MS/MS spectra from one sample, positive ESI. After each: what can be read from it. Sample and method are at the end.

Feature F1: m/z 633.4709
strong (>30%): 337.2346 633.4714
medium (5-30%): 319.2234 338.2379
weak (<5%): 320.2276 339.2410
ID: Ion C36H66NaO7+, likely [M+Na]+ of C36H66O7; structure open. Retention time: 8.1 min.
Peak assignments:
319.2234 C18H32NaO3+
633.4714 C36H66NaO7+ precursor
Structure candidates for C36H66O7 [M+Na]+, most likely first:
CCCCCC=CCC(O)C(O)CCCCCCCC(=O)OC(CCCCCCCC(=O)O)C(O)CC=CCCCCC (in silico), p=6%
CCCCCC=CCC(O)C(O)CCCCCCCC(=O)OC(CC=CCCCCC)C(O)CCCCCCCC(=O)O (in silico), p=3%
CCCCCCC(O)CC=CCCCCCCC(O)C(=O)OC(CCCCCCC=CCC(O)CCCCCC)C(=O)O (in silico), p=3%
something else, p=88%

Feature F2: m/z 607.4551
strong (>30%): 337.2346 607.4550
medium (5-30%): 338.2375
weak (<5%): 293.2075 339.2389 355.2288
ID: Ion formula probably C34H64NaO7+. Retention time: 7.8 min.
Peak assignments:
293.2075 C16H30NaO3+
607.4550 C34H64NaO7+ precursor

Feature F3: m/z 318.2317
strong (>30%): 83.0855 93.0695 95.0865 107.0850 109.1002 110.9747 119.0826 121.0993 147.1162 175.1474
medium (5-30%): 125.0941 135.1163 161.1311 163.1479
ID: By mass alone: 109.1002 C8H13+, 107.0850 C8H11+, 93.0695 C7H9+, 83.0855 C6H11+. Formula: undetermined. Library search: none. Retention time: 7.2 min.

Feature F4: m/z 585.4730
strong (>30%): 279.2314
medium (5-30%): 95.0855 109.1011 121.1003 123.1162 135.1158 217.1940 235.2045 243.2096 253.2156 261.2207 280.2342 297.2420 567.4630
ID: Ion formula probably C34H65O7+. Retention time: 7.8 min.
Peak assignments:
95.0855 C7H11+
109.1011 C8H13+
121.1003 C9H13+
123.1162 C9H15+
135.1158 C10H15+
217.1940 C16H25+
235.2045 C16H27O+
243.2096 C18H27+
253.2156 C16H29O2+
261.2207 C18H29O+
279.2314 C18H31O2+
297.2420 C18H33O3+
567.4630 C34H63O6+ loss of H2O

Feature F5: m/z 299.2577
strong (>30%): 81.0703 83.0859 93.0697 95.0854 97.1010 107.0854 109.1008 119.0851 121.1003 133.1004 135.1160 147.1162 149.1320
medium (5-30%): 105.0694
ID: A weak lead: FA 18:1;O, C18H34O3, [M+H]+. Retention time: 7.1 min.
Peak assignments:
81.0703 C6H9+
83.0859 C6H11+
93.0697 C7H9+
95.0854 C7H11+
97.1010 C7H13+
105.0694 C8H9+ loss of C10H26O3
107.0854 C8H11+ loss of C10H24O3
109.1008 C8H13+ loss of C10H22O3
119.0851 C9H11+ loss of C9H24O3
121.1003 C9H13+ loss of C9H22O3
133.1004 C10H13+ loss of C8H22O3
135.1160 C10H15+ loss of C8H20O3
147.1162 C11H15+ loss of C7H20O3
149.1320 C11H17+ loss of C7H18O3

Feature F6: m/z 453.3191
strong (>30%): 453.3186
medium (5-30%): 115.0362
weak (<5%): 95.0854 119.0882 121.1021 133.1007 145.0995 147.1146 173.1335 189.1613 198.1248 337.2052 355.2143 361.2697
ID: Tentatively Sorbitan stearate, CCCCCCCCCCCCCCCCCC(=O)OCC(O)C1OCC(O)C1O or a related isomer (C24H46O6, [M+Na]+). Class: Fatty Acyls. This scan alone may not settle the call. Retention time: 7.3 min.
Peak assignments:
95.0854 C7H11+
115.0362 C3H8NaO3+
133.1007 C10H13+
361.2697 C21H38NaO3+ loss of C3H8O3
453.3186 C24H46NaO6+ precursor
Structure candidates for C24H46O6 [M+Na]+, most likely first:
Sorbitan stearate, CCCCCCCCCCCCCCCCCC(=O)OCC(O)C1OCC(O)C1O, p=58%
CC(C)CCCCCCCCCCCCCCC(=O)OCC(O)C1OCC(O)C1O, p=3%
something else, p=39%

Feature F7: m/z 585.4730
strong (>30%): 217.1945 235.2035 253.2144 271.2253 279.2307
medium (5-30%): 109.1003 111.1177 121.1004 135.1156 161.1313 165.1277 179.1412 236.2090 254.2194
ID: Ion formula probably C34H65O7+. Retention time: 7.5 min.
Peak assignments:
109.1003 C8H13+
121.1004 C9H13+
135.1156 C10H15+
161.1313 C12H17+
165.1277 C11H17O+
217.1945 C16H25+
235.2035 C16H27O+
253.2144 C16H29O2+
271.2253 C16H31O3+
279.2307 C18H31O2+

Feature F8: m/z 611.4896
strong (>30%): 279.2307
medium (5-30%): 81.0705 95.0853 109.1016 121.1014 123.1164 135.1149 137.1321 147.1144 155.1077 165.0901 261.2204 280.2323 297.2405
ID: By mass alone: 137.1321 C10H17+, 123.1164 C9H15+, 121.1014 C9H13+, 109.1016 C8H13+, 95.0853 C7H11+, 81.0705 C6H9+. Formula: undetermined. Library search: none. Retention time: 8.2 min.

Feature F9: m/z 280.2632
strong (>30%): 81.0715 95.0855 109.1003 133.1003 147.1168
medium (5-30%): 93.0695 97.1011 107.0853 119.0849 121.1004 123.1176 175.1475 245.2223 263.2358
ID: A weak lead: FA 18:2 amide, C18H33NO, [M+H]+. Retention time: 7.9 min.
Peak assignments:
93.0695 C7H9+ loss of C11H25NO
95.0855 C7H11+ loss of C11H23NO
97.1011 C7H13+ loss of C11H21NO
107.0853 C8H11+ loss of C10H23NO
109.1003 C8H13+ loss of C10H21NO
119.0849 C9H11+ loss of C9H23NO
121.1004 C9H13+ loss of C9H21NO
133.1003 C10H13+ loss of C8H21NO
147.1168 C11H15+ loss of C7H19NO
263.2358 C18H31O+ loss of NH3

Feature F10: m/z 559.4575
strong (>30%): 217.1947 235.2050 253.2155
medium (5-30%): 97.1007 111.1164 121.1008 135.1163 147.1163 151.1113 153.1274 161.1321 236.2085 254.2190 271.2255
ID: Ion formula probably C32H63O7+. Retention time: 7.2 min.
Peak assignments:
97.1007 C7H13+
111.1164 C8H15+
121.1008 C9H13+
135.1163 C10H15+
147.1163 C11H15+
151.1113 C10H15O+
153.1274 C10H17O+
161.1321 C12H17+
217.1947 C16H25+
235.2050 C16H27O+
253.2155 C16H29O2+
271.2255 C16H31O3+
Structure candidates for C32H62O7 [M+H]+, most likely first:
O=C(O)CCCCCCCCC(O)CCCCCCOC(=O)CCCCCCCCC(O)CCCCCCO, p=7%
O=C(O)CCCCCCCCC(CCCCCCO)OC(=O)CCCCCCCCC(O)CCCCCCO, p=6%
something else, p=87%

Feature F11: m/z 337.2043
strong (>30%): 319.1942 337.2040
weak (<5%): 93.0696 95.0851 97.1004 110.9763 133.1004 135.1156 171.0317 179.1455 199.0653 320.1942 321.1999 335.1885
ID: Ion formula probably C19H30ClN2O+. This scan alone may not settle the call. Retention time: 7.2 min.

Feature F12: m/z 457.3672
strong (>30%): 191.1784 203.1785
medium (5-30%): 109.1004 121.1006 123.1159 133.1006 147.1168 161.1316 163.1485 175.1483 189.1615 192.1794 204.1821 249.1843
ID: Tentatively Oleanolic acid, CC1(C)CCC2(C(=O)O)CCC3(C)C(=CCC4C5(C)CCC(O)C(C)(C)C5CCC43C)C2C1 or a related isomer (C30H48O3, [M+H]+). Class: Prenol lipids. Retention time: 8.2 min.
Peak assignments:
109.1004 C8H13+
121.1006 C9H13+
123.1159 C9H15+
133.1006 C10H13+
147.1168 C11H15+
161.1316 C12H17+
175.1483 C13H19+
191.1784 C14H23+
203.1785 C15H23+
249.1843 C16H25O2+
Structure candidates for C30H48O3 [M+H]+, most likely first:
Oleanolic acid, CC1(C)CCC2(C(=O)O)CCC3(C)C(=CCC4C5(C)CCC(O)C(C)(C)C5CCC43C)C2C1, p=21%
Ursolic acid, CC1CCC2(C(=O)O)CCC3(C)C(=CCC4C5(C)CCC(O)C(C)(C)C5CCC43C)C2C1C, p=12%
Katonic acid, CC1(C(=O)O)CCC2(C)CCC3(C)C(=CCC4C5(C)CCC(O)C(C)(C)C5CCC43C)C2C1, p=7%
Ursolic acid (Malol), CC1CC(C(=O)O)C2CCC3(C)C(=CCC4C5(C)CCC(O)C(C)(C)C5CCC43C)C2C1C, p=5%
Oleanolic Acid (Caryophyllin), CC1(C)CC(C(=O)O)C2CCC3(C)C(=CCC4C5(C)CCC(O)C(C)(C)C5CCC43C)C2C1, p=5%
something else, p=50%

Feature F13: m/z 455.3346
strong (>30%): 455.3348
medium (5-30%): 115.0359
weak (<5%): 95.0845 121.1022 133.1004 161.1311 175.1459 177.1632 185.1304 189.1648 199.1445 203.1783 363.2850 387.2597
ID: Ion formula probably C24H48NaO6+. This scan alone may not settle the call. Retention time: 7.7 min.
Peak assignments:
95.0845 C7H11+
115.0359 C3H8NaO3+
133.1004 C10H13+
161.1311 C12H17+
177.1632 C13H21+
203.1783 C15H23+
363.2850 C21H40NaO3+ loss of C3H8O3
455.3348 C24H48NaO6+ precursor

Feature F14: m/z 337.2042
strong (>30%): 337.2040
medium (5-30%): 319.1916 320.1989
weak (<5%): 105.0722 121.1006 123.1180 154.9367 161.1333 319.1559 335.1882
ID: Precursor loses H2O to 319.1916. By mass alone: 121.1006 C9H13+. Tentative formulas, best first: C16H33O5S+, score 0.16. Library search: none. Retention time: 7.3 min.

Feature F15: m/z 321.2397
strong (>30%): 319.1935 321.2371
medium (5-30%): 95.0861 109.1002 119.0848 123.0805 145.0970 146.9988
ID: Ion formula C18H34NaO3+; adduct and structure open. This ion alone may not settle the call. Retention time: 7.1 min.

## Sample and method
Sample origin: Mus musculus
Acquired on: maXis
Preparation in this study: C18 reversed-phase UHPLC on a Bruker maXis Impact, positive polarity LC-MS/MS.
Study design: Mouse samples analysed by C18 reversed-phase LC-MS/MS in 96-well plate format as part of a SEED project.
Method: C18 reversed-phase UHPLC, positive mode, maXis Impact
Dataset: SEED - select analysis files
Keywords: SEED
